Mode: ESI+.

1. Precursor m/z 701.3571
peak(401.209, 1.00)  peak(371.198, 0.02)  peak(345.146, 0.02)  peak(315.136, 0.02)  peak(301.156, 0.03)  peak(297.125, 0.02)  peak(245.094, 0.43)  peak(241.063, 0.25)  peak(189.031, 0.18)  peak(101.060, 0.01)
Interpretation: Tentative composition C35H59O10P2+. Confidence 0.75. It comes off at 511 s.
Peaks: 189.031 C7H10O4P+ | 241.063 C11H14O4P+ | 245.094 C11H18O4P+ | 401.209 C20H34O6P+

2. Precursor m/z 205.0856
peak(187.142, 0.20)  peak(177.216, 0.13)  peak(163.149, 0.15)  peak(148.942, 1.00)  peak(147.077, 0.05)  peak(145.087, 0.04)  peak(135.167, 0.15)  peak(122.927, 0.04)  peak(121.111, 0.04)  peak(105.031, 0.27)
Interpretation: Tentative composition C12H13O3+. A better scan would help confirm this. Much of the strong signal is not assigned to this ion. It comes off at 512 s.

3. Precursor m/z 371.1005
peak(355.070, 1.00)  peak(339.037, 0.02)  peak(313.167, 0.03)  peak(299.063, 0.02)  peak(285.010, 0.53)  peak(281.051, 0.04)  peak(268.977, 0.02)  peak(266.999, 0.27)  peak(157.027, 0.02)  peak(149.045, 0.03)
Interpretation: Reads as siloxane background ion. Confidence 0.95. It comes off at 517 s.

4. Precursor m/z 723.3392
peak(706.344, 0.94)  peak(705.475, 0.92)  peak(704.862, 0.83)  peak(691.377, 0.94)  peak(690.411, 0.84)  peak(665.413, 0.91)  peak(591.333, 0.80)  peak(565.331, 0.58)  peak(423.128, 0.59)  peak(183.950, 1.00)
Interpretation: Tentative composition C35H58NaO10P2+. This ion alone may not settle the call. It comes off at 519 s.

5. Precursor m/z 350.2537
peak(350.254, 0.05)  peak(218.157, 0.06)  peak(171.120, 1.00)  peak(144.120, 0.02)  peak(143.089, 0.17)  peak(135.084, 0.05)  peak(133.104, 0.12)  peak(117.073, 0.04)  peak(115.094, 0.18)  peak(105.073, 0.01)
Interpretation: Candidate ion formulas, none certain: C18H40NOS2+ (83% of fragment height). If right, neutral C18H39NOS2, [M+H]+. Under C18H40NOS2+: fragment formulas: 218.157 C11H24NOS+, 171.120 C10H19S+, 143.089 C8H15S+, 135.084 C6H15OS+, 133.104 C7H17S+, 117.073 C6H13S+. It comes off at 519 s.

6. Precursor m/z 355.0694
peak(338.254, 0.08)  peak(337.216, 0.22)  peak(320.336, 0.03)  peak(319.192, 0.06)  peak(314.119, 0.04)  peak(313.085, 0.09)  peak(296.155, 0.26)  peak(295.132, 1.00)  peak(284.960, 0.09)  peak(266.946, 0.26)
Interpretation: Reads as siloxane background ion. A better scan would help confirm this. Confidence 0.93. It comes off at 521 s.

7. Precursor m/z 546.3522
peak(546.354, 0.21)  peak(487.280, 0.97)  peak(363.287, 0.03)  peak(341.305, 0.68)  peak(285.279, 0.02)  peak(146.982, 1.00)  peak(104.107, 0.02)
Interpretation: Probably LPC 18:0, C26H54NO7P, as [M+Na]+. Confidence 0.74. It comes off at 522 s.
Peaks: 146.982 C2H5NaO4P+ | 341.305 C21H41O3+ | 487.280 C23H45NaO7P+ | 546.354 C26H54NNaO7P+ (precursor)

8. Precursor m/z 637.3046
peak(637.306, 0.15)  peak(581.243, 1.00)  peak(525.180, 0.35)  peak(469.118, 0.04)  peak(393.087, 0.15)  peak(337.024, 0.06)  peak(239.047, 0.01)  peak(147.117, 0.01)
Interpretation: Losses from the precursor: C4H8 to 581.243. Candidate ion formulas, none certain: C29H49O15+ (96% of fragment height); C27H50NaO15+ (100% of fragment height). If right, neutral C29H48O15, [M+H]+. Under C29H49O15+: main product ions: 581.243 C25H41O15+, 525.180 C21H33O15+, 469.118 C17H25O15+, 393.087 C11H21O15+, 337.024 C7H13O15+. It comes off at 526 s.

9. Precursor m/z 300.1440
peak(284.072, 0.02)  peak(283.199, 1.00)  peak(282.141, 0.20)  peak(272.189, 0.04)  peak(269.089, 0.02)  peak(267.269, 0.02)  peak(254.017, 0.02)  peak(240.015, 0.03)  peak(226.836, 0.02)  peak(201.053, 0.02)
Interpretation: Tentative composition C15H18N5O2+. A better scan would help confirm this. Much of the strong signal is not assigned to this ion. It comes off at 527 s.

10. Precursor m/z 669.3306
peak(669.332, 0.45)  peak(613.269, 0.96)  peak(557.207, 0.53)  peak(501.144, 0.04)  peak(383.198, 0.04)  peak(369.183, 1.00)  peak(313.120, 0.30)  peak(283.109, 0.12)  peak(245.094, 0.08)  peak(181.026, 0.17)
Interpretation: Losses from the precursor: C4H8 to 613.269. Candidate ion formulas, none certain: C34H55O9P2+ (100% of fragment height). It comes off at 528 s.

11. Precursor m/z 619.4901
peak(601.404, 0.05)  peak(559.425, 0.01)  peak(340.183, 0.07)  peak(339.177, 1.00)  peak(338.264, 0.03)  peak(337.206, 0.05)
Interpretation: Tentative composition C36H68NaO6+. A better scan would help confirm this. Confidence 0.71. It comes off at 530 s.
Peaks: 339.177 C16H28NaO6+

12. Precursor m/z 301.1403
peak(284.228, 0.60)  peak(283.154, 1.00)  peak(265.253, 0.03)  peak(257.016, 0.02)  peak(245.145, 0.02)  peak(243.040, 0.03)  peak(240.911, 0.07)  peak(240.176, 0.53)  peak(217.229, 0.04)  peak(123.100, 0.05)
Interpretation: Tentative composition C16H22NaO4+. A better scan would help confirm this. Much of the strong signal is not assigned to this ion. It comes off at 536 s.

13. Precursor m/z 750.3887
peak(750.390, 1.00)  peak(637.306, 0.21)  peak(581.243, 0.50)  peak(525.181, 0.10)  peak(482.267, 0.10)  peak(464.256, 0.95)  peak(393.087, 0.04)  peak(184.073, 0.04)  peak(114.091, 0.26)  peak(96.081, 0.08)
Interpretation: Low-mass fragments fit 114.091 C6H12NO+, 96.081 C6H10N+. Candidate ion formulas, none certain: C48H52N3O5+ (93% of fragment height). It comes off at 542 s.

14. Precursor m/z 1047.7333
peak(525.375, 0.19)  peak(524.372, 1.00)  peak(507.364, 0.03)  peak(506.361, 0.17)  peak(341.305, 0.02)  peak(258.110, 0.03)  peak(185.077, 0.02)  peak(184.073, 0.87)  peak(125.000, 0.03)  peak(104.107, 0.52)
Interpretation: Ion formula C52H109N2O14P2+; adduct and structure open. Confidence 0.99. It comes off at 544 s.
Peaks: 104.107 C5H14NO+ | 184.073 C5H15NO4P+

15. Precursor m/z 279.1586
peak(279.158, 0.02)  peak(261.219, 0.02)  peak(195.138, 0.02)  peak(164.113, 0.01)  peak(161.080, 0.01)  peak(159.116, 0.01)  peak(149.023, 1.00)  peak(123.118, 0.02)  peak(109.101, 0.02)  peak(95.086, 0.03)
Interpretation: [M+H]+ of C16H22O4; a weak lead is Dibutyl phthalate, CCCCOC(=O)c1ccccc1C(=O)OCCCC or something close to it. Confidence 0.52. It comes off at 545 s.
Ranked candidates for C16H22O4 [M+H]+: Dibutyl phthalate, CCCCOC(=O)c1ccccc1C(=O)OCCCC (0.52) | Diisobutyl phthalate, CC(C)COC(=O)c1ccccc1C(=O)OCC(C)C (0.07) | MEHP, CCCCC(CC)COC(=O)c1ccccc1C(=O)O (0.05) | none of these (0.36)
Peaks: 149.023 C8H5O3+ | 279.158 C16H23O4+ (precursor)

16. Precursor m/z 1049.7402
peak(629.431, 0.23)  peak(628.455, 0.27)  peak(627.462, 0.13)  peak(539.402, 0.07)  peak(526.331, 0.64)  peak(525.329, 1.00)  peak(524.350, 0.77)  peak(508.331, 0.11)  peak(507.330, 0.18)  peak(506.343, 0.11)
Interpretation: Tentative composition C52H109N2O14P2+. The selected precursor is its M+2 isotope peak. It comes off at 548 s.

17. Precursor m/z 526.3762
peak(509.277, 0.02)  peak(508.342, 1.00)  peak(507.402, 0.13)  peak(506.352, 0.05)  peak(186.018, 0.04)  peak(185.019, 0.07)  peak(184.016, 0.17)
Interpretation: Tentative composition C26H55NO7P+. The selected precursor is its M+2 isotope peak. It comes off at 550 s.

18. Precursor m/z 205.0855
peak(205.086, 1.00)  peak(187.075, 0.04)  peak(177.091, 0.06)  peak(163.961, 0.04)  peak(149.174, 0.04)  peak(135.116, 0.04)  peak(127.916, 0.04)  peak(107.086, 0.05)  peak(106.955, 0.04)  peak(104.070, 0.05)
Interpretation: Ion formula C12H13O3+; adduct and structure open. It comes off at 551 s.

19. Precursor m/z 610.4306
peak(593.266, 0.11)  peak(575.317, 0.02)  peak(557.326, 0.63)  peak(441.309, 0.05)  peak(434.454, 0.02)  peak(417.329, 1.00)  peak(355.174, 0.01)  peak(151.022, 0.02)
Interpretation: Ion formula C34H60NO8+; adduct and structure open. A better scan would help confirm this. It comes off at 565 s.

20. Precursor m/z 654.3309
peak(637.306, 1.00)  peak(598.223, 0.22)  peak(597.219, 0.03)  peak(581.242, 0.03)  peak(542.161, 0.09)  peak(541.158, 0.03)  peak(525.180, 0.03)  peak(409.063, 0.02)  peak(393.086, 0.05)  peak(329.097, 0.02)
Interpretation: Tentative composition C33H54NO8P2+. The call may need more than this one scan. Confidence 0.68. It comes off at 573 s.
Ranked candidates for C33H50O8P2 [M+NH4]+: CC(C)(C)c1ccc(OP2(=O)OCC3(CO2)COP(=O)(Oc2ccc(C(C)(C)C)cc2C(C)(C)C)OC3)c(C(C)(C)C)c1 (0.34) | none of these (0.66)
Peaks: 393.086 C15H23O8P2+ | 637.306 C33H51O8P2+

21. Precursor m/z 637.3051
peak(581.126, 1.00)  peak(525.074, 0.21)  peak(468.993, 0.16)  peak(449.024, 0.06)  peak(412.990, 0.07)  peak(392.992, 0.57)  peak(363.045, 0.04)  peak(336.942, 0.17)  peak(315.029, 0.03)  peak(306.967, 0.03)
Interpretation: Tentative composition C33H51O8P2+. A better scan would help confirm this. It comes off at 577 s.

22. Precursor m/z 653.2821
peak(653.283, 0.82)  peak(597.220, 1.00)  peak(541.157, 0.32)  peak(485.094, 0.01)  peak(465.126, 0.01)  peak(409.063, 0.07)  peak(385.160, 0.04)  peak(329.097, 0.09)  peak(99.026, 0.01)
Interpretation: Losses from the precursor: C4H8 to 597.220. Candidate ion formulas, none certain: C36H40F3N2O6+ (96% of fragment height). It comes off at 578 s.

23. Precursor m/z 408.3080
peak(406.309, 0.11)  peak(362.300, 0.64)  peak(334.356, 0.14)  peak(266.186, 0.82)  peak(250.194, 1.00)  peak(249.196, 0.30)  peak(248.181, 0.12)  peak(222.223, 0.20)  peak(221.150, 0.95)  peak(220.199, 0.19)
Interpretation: Tentative composition C22H43NNaO4+. This ion alone may not settle the call. It comes off at 585 s.

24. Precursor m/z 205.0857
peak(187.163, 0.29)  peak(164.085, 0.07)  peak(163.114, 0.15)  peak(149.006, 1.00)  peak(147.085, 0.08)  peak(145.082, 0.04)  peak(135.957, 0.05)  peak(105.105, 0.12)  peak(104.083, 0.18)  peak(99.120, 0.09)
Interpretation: Tentative composition C12H13O3+. A better scan would help confirm this. Much of the strong signal is not assigned to this ion. It comes off at 586 s.

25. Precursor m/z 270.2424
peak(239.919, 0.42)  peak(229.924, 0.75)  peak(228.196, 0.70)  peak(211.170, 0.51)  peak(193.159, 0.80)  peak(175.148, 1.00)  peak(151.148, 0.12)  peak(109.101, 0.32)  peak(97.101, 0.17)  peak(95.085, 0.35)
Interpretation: Tentative composition C16H32NO2+. A better scan would help confirm this. Confidence 0.85. It comes off at 586 s.
Peaks: 95.085 C7H11+ | 97.101 C7H13+ | 109.101 C8H13+ | 151.148 C11H19+ | 175.148 C13H19+ | 193.159 C13H21O+ | 211.170 C13H23O2+ | 228.196 C13H26NO2+

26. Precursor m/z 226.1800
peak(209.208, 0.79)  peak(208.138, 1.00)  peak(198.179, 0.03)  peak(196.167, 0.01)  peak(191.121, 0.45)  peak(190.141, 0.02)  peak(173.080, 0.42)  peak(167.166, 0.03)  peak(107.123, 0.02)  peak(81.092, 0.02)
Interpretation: Ion formula C13H24NO2+; adduct and structure open. A better scan would help confirm this. Much of the strong signal is not assigned to this ion. It comes off at 588 s.

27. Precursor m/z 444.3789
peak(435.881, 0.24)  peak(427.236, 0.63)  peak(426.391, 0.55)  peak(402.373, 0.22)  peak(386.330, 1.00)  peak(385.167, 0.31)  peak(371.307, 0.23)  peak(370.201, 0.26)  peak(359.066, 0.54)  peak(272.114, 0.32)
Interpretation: Reads as siloxane background ion. A better scan would help confirm this. Confidence 0.93. It comes off at 590 s.

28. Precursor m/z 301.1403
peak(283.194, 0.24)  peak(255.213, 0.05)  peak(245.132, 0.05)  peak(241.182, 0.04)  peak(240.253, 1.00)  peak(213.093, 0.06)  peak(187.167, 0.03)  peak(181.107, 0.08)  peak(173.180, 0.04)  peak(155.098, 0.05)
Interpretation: Ion formula C16H22NaO4+; adduct and structure open. This ion alone may not settle the call. It comes off at 590 s.

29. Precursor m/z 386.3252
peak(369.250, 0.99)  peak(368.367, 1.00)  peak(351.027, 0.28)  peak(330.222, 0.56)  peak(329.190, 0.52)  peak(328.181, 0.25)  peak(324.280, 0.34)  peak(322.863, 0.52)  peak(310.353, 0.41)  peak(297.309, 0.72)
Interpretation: Tentative composition C22H44NO4+. A better scan would help confirm this. It comes off at 591 s.

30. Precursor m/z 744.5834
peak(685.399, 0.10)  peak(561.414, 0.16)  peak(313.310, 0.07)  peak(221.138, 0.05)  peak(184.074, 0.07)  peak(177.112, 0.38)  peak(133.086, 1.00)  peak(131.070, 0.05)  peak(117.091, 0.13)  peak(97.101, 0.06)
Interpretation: C38H82NO12+; most likely C38H78O12 as [M+NH4]+. No structure assigned. Confidence 0.76. It comes off at 594 s.
Ranked candidates for C38H78O12 [M+NH4]+: CCCCCCCCCCCCCCCCOCCOCCOCCOCCOCCOCCOCCOCCOCCOCCOCCO (0.48) | none of these (0.52)
Peaks: 97.101 C7H13+ | 117.091 C6H13O2+ | 131.070 C6H11O3+ | 133.086 C6H13O3+ | 177.112 C8H17O4+ | 221.138 C10H21O5+ | 313.310 C20H41O2+

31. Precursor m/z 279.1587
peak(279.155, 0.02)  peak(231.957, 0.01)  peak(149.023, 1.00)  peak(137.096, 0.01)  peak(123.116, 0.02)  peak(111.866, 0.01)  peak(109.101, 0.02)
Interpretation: [M+H]+ of C16H22O4; a weak lead is Dibutyl phthalate, CCCCOC(=O)c1ccccc1C(=O)OCCCC or something close to it. Confidence 0.52. It comes off at 597 s.
Ranked candidates for C16H22O4 [M+H]+: Dibutyl phthalate, CCCCOC(=O)c1ccccc1C(=O)OCCCC (0.52) | Diisobutyl phthalate, CC(C)COC(=O)c1ccccc1C(=O)OCC(C)C (0.07) | MEHP, CCCCC(CC)COC(=O)c1ccccc1C(=O)O (0.05) | none of these (0.36)
Peaks: 149.023 C8H5O3+

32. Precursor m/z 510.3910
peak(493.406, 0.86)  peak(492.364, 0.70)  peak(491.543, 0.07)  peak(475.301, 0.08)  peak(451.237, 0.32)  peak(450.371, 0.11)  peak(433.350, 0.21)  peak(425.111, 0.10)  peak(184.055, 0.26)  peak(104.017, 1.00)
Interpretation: Tentative composition C26H57NO6P+. Much of the strong signal is not assigned to this ion. It comes off at 600 s.

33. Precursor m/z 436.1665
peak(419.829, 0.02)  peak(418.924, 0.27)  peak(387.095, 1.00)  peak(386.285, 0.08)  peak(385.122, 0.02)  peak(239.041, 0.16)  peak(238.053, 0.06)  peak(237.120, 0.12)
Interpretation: Tentative composition C24H23FN3O4+. A better scan would help confirm this. Much of the strong signal is not assigned to this ion. It comes off at 605 s.

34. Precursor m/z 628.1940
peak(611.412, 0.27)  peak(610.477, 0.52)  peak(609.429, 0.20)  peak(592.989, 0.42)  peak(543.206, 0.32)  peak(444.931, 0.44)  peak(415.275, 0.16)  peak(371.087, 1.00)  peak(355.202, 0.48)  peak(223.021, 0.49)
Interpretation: Reads as siloxane background ion. A better scan would help confirm this. Confidence 0.93. It comes off at 607 s.

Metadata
Source: Homo sapiens
Mass spectrometer: LTQ Velos ETD
Study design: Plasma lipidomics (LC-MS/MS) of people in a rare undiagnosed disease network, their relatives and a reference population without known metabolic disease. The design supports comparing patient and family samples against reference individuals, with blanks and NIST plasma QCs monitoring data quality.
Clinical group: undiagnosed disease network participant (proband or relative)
Method: LC-MS/MS lipidomics positive mode
Material: blood plasma
Title: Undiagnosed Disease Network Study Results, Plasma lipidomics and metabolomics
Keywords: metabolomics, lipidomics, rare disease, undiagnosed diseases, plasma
